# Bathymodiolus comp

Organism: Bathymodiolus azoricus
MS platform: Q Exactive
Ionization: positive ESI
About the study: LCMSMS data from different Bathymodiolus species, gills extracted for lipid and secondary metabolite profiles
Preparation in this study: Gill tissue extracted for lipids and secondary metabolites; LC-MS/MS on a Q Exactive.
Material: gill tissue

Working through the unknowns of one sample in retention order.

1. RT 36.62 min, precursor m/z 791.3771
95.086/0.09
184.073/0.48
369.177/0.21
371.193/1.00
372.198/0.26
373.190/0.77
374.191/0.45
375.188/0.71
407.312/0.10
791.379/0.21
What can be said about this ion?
Fragments with one fitting formula: 95.086 C7H11+.

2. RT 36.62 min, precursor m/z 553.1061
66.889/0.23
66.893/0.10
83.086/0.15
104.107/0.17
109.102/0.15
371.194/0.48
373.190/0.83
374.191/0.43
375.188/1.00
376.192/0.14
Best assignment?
Fragments with one fitting formula: 109.102 C8H13+, 104.107 C5H14NO+, 83.086 C6H11+. Commonly read as 104.107 (choline), though other structures fit.

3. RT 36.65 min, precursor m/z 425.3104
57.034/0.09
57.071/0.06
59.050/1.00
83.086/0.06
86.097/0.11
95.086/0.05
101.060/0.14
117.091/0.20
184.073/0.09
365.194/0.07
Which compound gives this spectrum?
Fragments with one fitting formula: 117.091 C6H13O2+, 101.060 C5H9O2+, 86.097 C5H12N+, 83.086 C6H11+, 59.050 C3H7O+.

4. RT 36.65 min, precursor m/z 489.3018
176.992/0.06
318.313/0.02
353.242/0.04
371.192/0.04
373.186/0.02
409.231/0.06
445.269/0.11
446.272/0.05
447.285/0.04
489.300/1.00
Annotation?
No annotation.

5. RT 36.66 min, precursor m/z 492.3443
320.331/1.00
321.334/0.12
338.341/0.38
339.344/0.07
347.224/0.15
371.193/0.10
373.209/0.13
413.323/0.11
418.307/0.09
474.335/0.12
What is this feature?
Mass differences fit H2O to 474.335. Ion formula C25H51NO6P+; adduct and structure open.

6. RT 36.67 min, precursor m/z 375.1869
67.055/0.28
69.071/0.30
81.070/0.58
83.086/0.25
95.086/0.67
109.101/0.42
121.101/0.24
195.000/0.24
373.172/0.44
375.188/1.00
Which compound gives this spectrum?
Formula candidates: C15H27N4O7+ (92% of fragment height); C14H31O11+ (79% of fragment height). The first would be C15H26N4O7 as [M+H]+. If C15H27N4O7+: fragments: 95.086 C7H11+, 81.070 C6H9+.

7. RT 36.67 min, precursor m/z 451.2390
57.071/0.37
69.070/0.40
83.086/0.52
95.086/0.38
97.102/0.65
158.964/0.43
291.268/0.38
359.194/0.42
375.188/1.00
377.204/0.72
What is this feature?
Fragments with one fitting formula: 97.102 C7H13+, 95.086 C7H11+, 83.086 C6H11+, 69.070 C5H9+, 57.071 C4H9+.

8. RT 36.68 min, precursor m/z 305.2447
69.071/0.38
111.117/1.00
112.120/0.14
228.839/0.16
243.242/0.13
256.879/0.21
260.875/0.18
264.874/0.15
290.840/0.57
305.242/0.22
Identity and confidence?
Fragments with one fitting formula: 111.117 C8H15+, 69.071 C5H9+.

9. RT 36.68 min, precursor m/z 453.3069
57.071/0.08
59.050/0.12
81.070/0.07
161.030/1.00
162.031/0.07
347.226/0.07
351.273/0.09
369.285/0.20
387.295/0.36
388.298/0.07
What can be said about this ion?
Fragments with one fitting formula: 81.070 C6H9+.

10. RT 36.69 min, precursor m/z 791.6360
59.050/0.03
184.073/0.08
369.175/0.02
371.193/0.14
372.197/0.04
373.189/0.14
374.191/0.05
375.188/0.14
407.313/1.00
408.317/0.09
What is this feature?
Likely the lipid MG 20:1 (C23H44O4, [2M+Na]+). Another ion of the same compound would help confirm this. (p = 0.87)

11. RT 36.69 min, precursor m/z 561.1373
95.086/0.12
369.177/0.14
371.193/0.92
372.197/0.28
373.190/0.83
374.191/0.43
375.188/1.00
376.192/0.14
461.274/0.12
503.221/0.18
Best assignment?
Fragments with one fitting formula: 95.086 C7H11+.

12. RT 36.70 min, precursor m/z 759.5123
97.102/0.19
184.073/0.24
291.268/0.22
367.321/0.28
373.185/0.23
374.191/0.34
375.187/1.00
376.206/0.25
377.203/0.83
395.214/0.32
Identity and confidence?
Fragments with one fitting formula: 97.102 C7H13+. Formula candidates: C41H72N2NaO9+ (100% of fragment height).

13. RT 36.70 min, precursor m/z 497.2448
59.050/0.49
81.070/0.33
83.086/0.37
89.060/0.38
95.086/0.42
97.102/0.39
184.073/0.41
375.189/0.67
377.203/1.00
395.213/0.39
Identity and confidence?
Fragments with one fitting formula: 97.102 C7H13+, 95.086 C7H11+, 89.060 C4H9O2+, 83.086 C6H11+, 59.050 C3H7O+. Commonly read as 89.060 (polyethylene glycol unit), though other structures fit.

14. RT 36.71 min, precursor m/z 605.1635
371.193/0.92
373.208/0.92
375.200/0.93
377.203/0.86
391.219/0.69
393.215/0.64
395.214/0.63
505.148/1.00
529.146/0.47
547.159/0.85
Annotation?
Not annotated.

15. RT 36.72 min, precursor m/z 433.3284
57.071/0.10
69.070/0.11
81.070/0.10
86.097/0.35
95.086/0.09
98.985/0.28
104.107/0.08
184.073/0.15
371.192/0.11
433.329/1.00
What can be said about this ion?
Fragments with one fitting formula: 95.086 C7H11+, 86.097 C5H12N+, 81.070 C6H9+, 69.070 C5H9+, 57.071 C4H9+.

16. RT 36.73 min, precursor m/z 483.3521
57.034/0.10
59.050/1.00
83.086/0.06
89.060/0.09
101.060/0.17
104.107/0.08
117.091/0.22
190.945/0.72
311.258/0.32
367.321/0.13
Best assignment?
Main product ions: 367.321 C23H43O3+, 117.091 C6H13O2+, 101.060 C5H9O2+, 59.050 C3H7O+. Likely PPG (8), CC(O)COC(C)COC(C)COC(C)COC(C)COC(C)COC(C)COC(C)CO or a close isomer (C24H50O9, [M+H]+). (p = 0.78).
Possible structures for C24H50O9 [M+H]+ (probability): PPG (8), CC(O)COC(C)COC(C)COC(C)COC(C)COC(C)COC(C)COC(C)CO (0.22); CC(O)COC(C)COC(C)COC(C)COCC(C)OCC(C)OCC(C)OCC(C)O (0.13); none of these (0.65)

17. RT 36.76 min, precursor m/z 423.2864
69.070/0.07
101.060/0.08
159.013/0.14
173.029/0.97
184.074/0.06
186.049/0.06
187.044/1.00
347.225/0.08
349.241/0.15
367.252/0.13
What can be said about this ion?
Ion formula probably C23H44KO4+. Another ion of the same compound would help confirm this. Much of the strong signal is not assigned to this ion.

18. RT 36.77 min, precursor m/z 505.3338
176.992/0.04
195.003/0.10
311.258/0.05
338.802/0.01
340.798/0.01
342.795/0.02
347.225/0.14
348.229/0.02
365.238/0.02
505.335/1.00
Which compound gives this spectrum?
Ion formula probably C24H50NaO9+. Another ion of the same compound would help confirm this.

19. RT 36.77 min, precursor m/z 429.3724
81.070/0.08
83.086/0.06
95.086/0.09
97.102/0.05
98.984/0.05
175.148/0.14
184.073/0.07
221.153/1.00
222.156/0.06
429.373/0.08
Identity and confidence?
Main product ions: 221.153 C14H21O2+, 175.148 C13H19+, 95.086 C7H11+, 81.070 C6H9+. Ion formula probably C29H49O2+. (p = 0.87)

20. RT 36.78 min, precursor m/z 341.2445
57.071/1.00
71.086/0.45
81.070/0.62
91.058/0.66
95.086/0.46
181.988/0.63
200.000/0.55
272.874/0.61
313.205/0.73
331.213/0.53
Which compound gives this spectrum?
Fragments with one fitting formula: 95.086 C7H11+, 81.070 C6H9+, 71.086 C5H11+, 57.071 C4H9+.

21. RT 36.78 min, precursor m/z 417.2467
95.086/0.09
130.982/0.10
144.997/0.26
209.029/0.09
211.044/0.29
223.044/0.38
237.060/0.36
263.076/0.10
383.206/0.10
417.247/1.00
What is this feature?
Fragments with one fitting formula: 95.086 C7H11+.

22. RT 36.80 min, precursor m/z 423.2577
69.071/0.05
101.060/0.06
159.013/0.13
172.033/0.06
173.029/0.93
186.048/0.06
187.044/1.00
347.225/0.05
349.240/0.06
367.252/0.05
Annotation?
Fragments with one fitting formula: 101.060 C5H9O2+, 69.071 C5H9+.

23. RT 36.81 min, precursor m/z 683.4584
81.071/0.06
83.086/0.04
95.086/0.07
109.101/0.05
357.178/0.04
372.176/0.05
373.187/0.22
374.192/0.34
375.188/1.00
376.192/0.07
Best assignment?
Fragments with one fitting formula: 109.101 C8H13+, 95.086 C7H11+, 81.071 C6H9+. Formula candidates: C35H63N4O9+ (95% of fragment height).

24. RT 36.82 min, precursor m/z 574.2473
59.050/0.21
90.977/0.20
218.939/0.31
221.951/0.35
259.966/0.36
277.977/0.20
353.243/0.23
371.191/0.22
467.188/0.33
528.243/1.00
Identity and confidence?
Mass differences fit CH2O2 to 528.243. Fragments with one fitting formula: 59.050 C3H7O+.

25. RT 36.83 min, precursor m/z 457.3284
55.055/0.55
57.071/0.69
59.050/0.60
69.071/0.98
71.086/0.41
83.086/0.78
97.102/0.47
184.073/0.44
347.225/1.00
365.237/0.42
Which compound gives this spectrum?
Fragments with one fitting formula: 97.102 C7H13+, 83.086 C6H11+, 69.071 C5H9+, 59.050 C3H7O+, 55.055 C4H7+.

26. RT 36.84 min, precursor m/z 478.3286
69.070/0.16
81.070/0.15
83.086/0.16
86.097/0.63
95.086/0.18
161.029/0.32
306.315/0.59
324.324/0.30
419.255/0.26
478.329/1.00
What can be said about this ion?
Fragment formulas: 95.086 C7H11+, 86.097 C5H12N+, 83.086 C6H11+, 81.070 C6H9+, 69.070 C5H9+. Likely the lipid LPE O-19:2 (C24H48NO6P, [M+H]+). (p = 0.82)

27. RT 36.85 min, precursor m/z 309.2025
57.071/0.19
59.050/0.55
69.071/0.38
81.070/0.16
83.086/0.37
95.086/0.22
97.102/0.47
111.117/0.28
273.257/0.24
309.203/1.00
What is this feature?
Assigned ions: 97.102 C7H13+, 83.086 C6H11+, 69.071 C5H9+, 59.050 C3H7O+. Ion formula probably C16H30NaO4+. (p = 0.64).
Possible structures for C16H30O4 [M+Na]+ (probability): 3-butanoyloxydodecanoic acid, CCCCCCCCCC(CC(=O)O)OC(=O)CCC (0.20); none of these (0.80)

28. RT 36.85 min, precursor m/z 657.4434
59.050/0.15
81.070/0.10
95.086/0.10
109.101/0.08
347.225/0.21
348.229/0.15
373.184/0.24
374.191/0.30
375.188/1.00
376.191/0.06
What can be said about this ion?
Fragments with one fitting formula: 109.101 C8H13+, 95.086 C7H11+, 81.070 C6H9+, 59.050 C3H7O+.

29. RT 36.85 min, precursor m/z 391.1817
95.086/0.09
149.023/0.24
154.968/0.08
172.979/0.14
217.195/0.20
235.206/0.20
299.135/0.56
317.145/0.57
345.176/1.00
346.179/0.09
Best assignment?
Mass differences fit CH2O2 to 345.176. Fragments with one fitting formula: 95.086 C7H11+. Formula candidates: C17H32N2O4PS+ (90% of fragment height).

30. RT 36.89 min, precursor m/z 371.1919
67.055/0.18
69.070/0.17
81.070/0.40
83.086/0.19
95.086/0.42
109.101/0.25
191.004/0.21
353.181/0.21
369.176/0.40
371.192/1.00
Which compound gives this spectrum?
Formula candidates: C15H31O10+ (89% of fragment height). The first would be C15H30O10 as [M+H]+. If C15H31O10+: peaks explained: 109.101 C8H13+, 95.086 C7H11+, 81.070 C6H9+.
